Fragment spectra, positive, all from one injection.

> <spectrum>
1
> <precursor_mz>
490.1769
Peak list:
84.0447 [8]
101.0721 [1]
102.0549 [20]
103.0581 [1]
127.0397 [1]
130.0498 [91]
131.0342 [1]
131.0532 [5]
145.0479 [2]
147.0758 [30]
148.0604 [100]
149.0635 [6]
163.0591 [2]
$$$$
Probably not a sample metabolite as such: magnesium adduct ion, MgC17H30N4O11+. It comes off at 0.3 min.

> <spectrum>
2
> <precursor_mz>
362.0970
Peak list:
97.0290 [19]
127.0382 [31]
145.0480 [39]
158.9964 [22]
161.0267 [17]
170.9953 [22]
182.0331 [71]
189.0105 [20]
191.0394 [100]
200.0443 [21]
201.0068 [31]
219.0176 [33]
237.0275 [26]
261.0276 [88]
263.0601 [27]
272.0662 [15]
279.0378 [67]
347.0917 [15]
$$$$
Precursor loses C6H10O5 to 200.0443, C6H12O6 to 182.0331. By mass alone: 97.0290 C5H5O2+. It comes off at 0.4 min.

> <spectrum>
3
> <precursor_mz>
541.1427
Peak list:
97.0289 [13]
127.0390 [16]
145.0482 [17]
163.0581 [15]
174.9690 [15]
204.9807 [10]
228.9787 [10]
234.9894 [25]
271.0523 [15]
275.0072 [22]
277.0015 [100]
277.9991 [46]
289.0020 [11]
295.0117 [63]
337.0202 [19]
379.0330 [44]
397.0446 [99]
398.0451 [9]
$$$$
By mass alone: 97.0289 C5H5O2+. It comes off at 0.5 min.

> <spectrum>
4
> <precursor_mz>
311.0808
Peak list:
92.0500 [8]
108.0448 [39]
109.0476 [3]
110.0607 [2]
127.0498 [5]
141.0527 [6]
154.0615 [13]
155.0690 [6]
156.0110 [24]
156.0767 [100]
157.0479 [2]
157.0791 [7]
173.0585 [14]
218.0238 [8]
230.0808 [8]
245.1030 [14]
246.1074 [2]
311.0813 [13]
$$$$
[M+H]+ of C12H14N4O4S, probably Sulfadimethoxine, COc1cc(NS(=O)(=O)c2ccc(N)cc2)nc(OC)n1. Class: Benzene and substituted derivatives. It comes off at 3.9 min.
Assigned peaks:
- 92.0500 C6H6N+ (piece *c1ccc(N)cc1)
- 108.0448 C6H6NO+
- 127.0498 C5H7N2O2+
- 154.0615 C6H8N3O2+ (piece *Nc1cc(OC)nc(OC)n1)
- 156.0110 C6H6NO2S+ (piece *S(=O)(=O)c1ccc(N)cc1)
- 156.0767 C6H10N3O2+ (piece *Nc1cc(OC)nc(OC)n1)
- 173.0585 C9H7N3O+•
- 218.0238 C6H8N3O4S+ (piece *S(=O)(=O)Nc1cc(OC)nc(OC)n1)
- 245.1030 C12H13N4O2+ (H2O2S lost)
- 311.0813 C12H15N4O4S+ (precursor)
Possible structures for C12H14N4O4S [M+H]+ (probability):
- Sulfadimethoxine, COc1cc(NS(=O)(=O)c2ccc(N)cc2)nc(OC)n1 78%
- sulphamoprine, COc1cc(OC)nc(NS(=O)(=O)c2ccc(N)cc2)n1 9%
- Sulfadoxine, COc1ncnc(NS(=O)(=O)c2ccc(N)cc2)c1OC 5%
- other 8%

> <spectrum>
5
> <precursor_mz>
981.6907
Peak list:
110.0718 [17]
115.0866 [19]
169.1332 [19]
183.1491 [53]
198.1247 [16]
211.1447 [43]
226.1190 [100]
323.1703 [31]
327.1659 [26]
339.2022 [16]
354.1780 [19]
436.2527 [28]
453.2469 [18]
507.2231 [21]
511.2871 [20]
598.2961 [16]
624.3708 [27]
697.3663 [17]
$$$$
By mass alone: 115.0866 C5H11N2O+. It comes off at 5.0 min.

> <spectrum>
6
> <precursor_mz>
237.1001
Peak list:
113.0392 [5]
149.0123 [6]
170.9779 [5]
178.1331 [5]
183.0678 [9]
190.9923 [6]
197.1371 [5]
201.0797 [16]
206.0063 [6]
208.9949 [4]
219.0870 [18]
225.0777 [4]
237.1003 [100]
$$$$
Precursor loses 2 H2O to 201.0797, 3 H2O to 183.0678. By mass alone: 113.0392 C9H5+. It comes off at 5.2 min.

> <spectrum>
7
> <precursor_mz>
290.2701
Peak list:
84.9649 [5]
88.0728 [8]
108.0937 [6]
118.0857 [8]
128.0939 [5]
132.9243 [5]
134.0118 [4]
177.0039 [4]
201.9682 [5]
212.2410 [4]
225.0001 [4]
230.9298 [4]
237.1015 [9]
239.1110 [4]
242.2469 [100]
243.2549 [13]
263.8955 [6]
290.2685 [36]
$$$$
Ion formula probably C16H36NO3+. A better scan would help confirm this. It comes off at 5.4 min.
Assigned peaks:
- 118.0857 C5H12NO2+
- 242.2469 C15H32NO+ (CH4O2 lost)
- 290.2685 C16H36NO3+ (precursor)

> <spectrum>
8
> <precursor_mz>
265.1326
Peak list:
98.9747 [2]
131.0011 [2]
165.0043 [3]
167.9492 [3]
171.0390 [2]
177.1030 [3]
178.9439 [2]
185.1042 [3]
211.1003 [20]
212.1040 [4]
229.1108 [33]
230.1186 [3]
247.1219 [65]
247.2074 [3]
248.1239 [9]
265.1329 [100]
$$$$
Ion formula probably C17H17N2O+. A better scan would help confirm this. It comes off at 6.1 min.

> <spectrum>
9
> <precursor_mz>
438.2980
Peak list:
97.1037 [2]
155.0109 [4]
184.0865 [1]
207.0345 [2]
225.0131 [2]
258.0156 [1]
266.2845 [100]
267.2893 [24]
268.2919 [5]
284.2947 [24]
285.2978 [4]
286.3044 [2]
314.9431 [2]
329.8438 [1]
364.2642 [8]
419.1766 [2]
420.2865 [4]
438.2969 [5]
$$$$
Likely the lipid LPE O-16:1 (C21H44NO6P, [M+H]+). A better scan would help confirm this. It comes off at 6.6 min.
Assigned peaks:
- 155.0109 C3H8O5P+
- 266.2845 C18H36N+
- 284.2947 C18H38NO+
- 420.2865 C21H43NO5P+ (H2O lost)
- 438.2969 C21H45NO6P+ (precursor)

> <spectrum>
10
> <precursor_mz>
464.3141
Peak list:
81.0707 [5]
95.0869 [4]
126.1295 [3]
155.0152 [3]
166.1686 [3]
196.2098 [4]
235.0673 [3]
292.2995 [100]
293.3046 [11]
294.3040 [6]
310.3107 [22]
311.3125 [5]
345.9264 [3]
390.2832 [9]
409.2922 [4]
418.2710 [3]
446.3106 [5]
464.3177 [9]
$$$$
Likely the lipid LPE O-18:2 (C23H46NO6P, [M+H]+). A better scan would help confirm this. It comes off at 6.8 min.
Assigned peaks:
- 81.0707 C6H9+
- 292.2995 C20H38N+
- 310.3107 C20H40NO+
- 464.3177 C23H47NO6P+ (precursor)

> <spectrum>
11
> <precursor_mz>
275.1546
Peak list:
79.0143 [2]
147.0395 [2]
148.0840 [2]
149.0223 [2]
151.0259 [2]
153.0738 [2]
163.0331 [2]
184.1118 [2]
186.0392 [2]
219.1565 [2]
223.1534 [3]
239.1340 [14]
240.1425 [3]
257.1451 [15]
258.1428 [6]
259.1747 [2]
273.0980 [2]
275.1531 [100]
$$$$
Precursor loses H2O to 257.1451, 2 H2O to 239.1340. It comes off at 6.9 min.

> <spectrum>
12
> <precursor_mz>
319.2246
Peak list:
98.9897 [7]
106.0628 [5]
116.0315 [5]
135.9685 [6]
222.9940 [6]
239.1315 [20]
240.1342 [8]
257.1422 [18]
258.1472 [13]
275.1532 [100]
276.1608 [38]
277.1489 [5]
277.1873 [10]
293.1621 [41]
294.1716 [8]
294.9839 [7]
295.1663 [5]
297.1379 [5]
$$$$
Composition C18H32NaO3+; not identified further. Another ion of the same compound would help confirm this. Some main peaks are unassigned, so the spectrum may be mixed. It comes off at 7.0 min.

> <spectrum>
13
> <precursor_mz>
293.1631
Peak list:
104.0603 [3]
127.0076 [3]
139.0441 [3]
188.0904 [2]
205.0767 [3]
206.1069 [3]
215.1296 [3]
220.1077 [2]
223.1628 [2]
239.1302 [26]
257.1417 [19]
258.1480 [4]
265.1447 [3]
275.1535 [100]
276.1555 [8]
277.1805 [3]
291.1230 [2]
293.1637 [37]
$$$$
Precursor loses H2O to 275.1535, 2 H2O to 257.1417. It comes off at 7.0 min.

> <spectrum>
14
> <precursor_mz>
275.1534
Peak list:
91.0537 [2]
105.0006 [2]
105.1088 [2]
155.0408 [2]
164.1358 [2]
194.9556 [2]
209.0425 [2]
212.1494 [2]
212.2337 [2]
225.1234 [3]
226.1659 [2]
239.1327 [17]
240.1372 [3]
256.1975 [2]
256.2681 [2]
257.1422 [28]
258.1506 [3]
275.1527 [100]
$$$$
Precursor loses H2O to 257.1422, 2 H2O to 239.1327. By mass alone: 91.0537 C7H7+. It comes off at 7.1 min.

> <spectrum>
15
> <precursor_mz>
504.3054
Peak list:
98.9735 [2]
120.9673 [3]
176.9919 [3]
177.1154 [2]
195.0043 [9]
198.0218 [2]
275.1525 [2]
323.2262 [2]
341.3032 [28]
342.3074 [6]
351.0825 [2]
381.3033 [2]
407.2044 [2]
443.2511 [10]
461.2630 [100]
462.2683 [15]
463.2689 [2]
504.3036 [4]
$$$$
Likely the lipid LPE 18:0 (C23H48NO7P, [M+Na]+). A better scan would help confirm this. It comes off at 7.1 min.
Assigned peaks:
- 461.2630 C21H43NaO7P+ (C2H5N lost)
- 504.3036 C23H48NNaO7P+ (precursor)

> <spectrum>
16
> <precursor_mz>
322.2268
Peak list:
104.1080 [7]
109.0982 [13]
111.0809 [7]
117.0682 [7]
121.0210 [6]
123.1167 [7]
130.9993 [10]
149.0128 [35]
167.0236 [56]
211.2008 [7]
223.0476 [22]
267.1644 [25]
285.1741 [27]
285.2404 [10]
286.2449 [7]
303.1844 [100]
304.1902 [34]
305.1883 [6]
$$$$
By mass alone: 123.1167 C9H15+, 111.0809 C7H11O+, 104.1080 C5H14NO+. It comes off at 7.3 min.

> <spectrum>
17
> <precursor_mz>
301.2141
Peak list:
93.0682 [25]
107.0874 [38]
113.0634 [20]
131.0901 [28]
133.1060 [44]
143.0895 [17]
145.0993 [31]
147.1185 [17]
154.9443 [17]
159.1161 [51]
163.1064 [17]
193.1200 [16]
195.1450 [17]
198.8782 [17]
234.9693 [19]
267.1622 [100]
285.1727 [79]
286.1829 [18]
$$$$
Ion formula probably C18H30NaO2+. A better scan would help confirm this. Some main peaks are unassigned, so the spectrum may be mixed. It comes off at 7.7 min.

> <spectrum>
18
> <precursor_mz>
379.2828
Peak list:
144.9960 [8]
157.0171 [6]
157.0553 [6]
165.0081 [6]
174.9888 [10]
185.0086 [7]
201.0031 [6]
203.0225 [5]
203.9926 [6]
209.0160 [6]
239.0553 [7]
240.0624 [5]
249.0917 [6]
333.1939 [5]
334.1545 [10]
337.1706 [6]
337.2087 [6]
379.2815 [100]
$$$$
Ion formula probably C21H40NaO4+. Another ion of the same compound would help confirm this. It comes off at 8.1 min.

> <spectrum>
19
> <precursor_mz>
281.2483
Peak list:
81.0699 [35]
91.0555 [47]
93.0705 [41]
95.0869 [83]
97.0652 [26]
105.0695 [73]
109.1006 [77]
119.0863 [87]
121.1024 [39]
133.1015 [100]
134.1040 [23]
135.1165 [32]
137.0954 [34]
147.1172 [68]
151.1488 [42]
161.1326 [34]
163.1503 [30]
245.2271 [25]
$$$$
Composition C18H33O2+; not identified further. A better scan would help confirm this. It comes off at 8.1 min.
Assigned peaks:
- 81.0699 C6H9+
- 93.0705 C7H9+
- 97.0652 C6H9O+
- 105.0695 C8H9+
- 109.1006 C8H13+
- 119.0863 C9H11+
- 133.1015 C10H13+
- 135.1165 C10H15+
- 137.0954 C9H13O+
- 147.1172 C11H15+
- 151.1488 C11H19+
- 245.2271 C18H29+ (2 H2O lost)

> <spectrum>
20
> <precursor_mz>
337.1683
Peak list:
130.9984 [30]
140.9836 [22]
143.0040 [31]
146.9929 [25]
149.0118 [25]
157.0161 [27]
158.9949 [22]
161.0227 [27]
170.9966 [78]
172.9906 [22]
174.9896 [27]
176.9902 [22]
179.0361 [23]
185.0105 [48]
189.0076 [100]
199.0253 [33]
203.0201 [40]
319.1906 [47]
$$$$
Reads as metal adduct ion. A better scan would help confirm this. It comes off at 8.1 min.

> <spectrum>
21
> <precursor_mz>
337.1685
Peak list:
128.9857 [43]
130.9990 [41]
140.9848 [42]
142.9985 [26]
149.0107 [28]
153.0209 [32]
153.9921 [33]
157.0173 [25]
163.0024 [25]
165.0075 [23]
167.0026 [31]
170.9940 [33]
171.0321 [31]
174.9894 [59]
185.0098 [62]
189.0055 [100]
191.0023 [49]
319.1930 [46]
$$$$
Reads as metal adduct ion. A better scan would help confirm this. It comes off at 8.2 min.

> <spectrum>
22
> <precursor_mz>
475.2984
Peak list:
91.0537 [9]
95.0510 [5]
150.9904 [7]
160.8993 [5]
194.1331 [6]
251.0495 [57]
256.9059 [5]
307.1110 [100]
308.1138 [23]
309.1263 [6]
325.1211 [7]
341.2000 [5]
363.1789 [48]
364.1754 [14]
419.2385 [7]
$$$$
Composition C28H44O4P+; not identified further. A better scan would help confirm this. It comes off at 8.3 min.

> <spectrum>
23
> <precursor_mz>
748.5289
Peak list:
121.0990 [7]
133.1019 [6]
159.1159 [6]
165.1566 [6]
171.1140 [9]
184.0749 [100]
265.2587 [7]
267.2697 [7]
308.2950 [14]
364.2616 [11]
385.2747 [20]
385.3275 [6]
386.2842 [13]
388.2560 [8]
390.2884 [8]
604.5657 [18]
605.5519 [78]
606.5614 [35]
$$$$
Ion formula probably C43H75NO7P+. Class: Glycerophospholipids. It comes off at 8.9 min.
Assigned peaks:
- 133.1019 C10H13+
- 267.2697 C18H35O+
- 308.2950 C20H38NO+
- 364.2616 C18H39NO4P+
- 385.2747 C25H37O3+
- 605.5519 C39H73O4+
- 606.5614 C42H72NO+

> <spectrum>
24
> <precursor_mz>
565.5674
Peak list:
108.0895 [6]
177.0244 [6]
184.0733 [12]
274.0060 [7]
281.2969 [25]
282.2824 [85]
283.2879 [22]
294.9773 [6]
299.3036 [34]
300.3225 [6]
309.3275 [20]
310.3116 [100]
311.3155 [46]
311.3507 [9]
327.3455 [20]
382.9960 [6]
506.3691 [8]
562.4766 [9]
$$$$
Ion formula probably C36H73N2O2+. It comes off at 9.1 min.

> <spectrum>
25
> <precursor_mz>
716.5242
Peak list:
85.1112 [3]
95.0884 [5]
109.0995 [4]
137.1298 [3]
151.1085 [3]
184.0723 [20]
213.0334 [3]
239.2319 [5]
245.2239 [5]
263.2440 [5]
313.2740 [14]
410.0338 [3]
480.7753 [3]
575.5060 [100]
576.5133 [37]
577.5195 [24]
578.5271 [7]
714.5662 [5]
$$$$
Composition C39H75NO8P+; not identified further. Class: Glycerophospholipids. A better scan would help confirm this. It comes off at 9.1 min.
Assigned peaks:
- 184.0723 C9H12O4+•
- 313.2740 C19H37O3+
- 575.5060 C37H67O4+
- 576.5133 C33H71NO4P+
- 577.5195 C37H69O4+

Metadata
Species: Homo sapiens
Acquired on: maXis
Study design: Untargeted LC-MS/MS metabolomics of human breast milk samples from healthy donors, extracted with methanol-water and run in plates alongside solvent blanks. The deposit is a sample collection without an intervention or group comparison.
This injection: clinical group: healthy; material: breast milk; method: positive ESI, C18 RP-UPLC, maXis Impact, 10 uL injection; extract: methanol-water (4:1)
